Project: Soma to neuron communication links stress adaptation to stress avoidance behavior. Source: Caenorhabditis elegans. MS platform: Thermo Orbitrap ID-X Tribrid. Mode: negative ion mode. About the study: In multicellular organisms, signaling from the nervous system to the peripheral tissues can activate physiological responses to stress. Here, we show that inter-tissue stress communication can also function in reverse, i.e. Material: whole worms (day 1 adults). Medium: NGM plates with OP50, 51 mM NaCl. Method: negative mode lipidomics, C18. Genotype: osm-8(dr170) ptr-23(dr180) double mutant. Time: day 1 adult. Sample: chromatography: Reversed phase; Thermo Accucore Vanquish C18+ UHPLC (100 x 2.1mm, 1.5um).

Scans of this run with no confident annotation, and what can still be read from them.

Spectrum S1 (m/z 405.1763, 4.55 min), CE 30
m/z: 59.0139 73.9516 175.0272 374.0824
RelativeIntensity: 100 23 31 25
ann: [C2H3O2-] - - -
Tentative composition C18H29O10-. The spectrum may be mixed.

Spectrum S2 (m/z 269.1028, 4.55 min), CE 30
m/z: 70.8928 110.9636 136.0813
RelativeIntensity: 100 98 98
Composition C13H17O6-; not identified further. This scan alone may not settle the call. The spectrum may be mixed.

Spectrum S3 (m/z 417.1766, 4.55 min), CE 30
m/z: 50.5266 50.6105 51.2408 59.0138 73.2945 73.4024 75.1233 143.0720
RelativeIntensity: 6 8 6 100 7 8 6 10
ann: - - - [C2H3O2-] - - - [C7H11O3-]
Tentative composition C19H29O10-. The spectrum may be mixed.

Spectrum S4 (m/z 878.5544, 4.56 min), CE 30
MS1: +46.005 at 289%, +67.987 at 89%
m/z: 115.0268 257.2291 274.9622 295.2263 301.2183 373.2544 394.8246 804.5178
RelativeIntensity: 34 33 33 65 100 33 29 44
ann: - - - - [C20H29O2-] [C27H33O-] - [C45H75NO9P-]
Ion C48H81NO11P-, likely [M+CH3COO]- of C46H78NO9P; structure open. Likely class: Glycerophospholipids.

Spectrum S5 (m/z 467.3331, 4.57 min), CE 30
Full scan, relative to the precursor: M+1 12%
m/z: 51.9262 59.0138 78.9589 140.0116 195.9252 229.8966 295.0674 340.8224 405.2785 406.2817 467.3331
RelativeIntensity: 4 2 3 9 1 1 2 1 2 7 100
Tentative composition C23H49NO6P-. The selected precursor is its M+1 isotope peak.

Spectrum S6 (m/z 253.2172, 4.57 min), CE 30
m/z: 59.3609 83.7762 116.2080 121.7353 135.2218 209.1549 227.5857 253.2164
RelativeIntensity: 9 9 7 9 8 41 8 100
Composition C16H29O2-; not identified further. This scan alone may not settle the call. The spectrum may be mixed.

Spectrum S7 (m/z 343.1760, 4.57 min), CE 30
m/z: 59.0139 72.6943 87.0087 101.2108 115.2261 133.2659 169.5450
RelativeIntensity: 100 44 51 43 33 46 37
Composition C17H27O7-; not identified further. Some main peaks are unassigned, so the spectrum may be mixed. The spectrum may be mixed.

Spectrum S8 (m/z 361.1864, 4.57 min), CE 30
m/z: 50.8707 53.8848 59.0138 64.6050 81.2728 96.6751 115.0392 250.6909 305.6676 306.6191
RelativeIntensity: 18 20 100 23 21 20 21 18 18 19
Tentative composition C17H29O8-. Some main peaks are unassigned, so the spectrum may be mixed. The spectrum may be mixed.
